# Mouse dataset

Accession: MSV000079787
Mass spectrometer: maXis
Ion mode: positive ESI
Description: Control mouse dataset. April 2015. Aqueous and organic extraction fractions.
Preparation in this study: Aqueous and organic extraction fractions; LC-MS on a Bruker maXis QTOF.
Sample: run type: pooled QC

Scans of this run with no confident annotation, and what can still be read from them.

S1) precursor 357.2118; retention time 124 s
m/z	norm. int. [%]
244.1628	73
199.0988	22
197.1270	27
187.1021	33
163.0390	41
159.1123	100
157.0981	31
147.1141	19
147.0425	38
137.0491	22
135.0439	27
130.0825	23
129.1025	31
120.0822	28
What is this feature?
Ion formula probably C16H29N4O5+. The call may need more than this one scan. Estimated probability 0.72.
Fragment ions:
135.0439 = C8H7O2+
159.1123 = C7H15N2O2+
163.0390 = C9H7O3+
197.1270 = C10H17N2O2+
199.0988 = C13H13NO+•

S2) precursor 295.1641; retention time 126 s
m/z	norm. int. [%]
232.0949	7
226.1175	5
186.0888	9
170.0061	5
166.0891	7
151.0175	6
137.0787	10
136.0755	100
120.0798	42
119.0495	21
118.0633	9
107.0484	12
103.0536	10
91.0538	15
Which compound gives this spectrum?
[M+H]+ of C15H22N2O4; probably H-Tyr-Leu-OH, CC(C)CC(NC(=O)C(N)Cc1ccc(O)cc1)C(=O)O or a near isomer. Likely class: Carboxylic acids and derivatives. Estimated probability 0.73.
Fragment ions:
91.0538 = C7H7+
103.0536 = C8H7+
107.0484 = C7H7O+
119.0495 = C8H7O+
120.0798 = C8H10N+
136.0755 = C8H10NO+
232.0949 = C13H14NO3+
Chance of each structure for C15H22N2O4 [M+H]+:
H-Tyr-Leu-OH, CC(C)CC(NC(=O)C(N)Cc1ccc(O)cc1)C(=O)O (6%)
H-Tyr-Ile-OH, CCC(C)C(NC(=O)C(N)Cc1ccc(O)cc1)C(=O)O (6%)
other (88%)

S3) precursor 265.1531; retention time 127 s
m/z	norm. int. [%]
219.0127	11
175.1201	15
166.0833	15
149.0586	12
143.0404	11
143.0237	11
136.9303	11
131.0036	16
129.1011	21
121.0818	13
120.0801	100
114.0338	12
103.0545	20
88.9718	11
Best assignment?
Ion C14H21N2O3+, likely [M+H]+ of C14H20N2O3; structure open. Likely class: Carboxylic acids and derivatives. Estimated probability 0.80.
Fragment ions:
103.0545 = C8H7+
120.0801 = C8H10N+
149.0586 = C9H9O2+
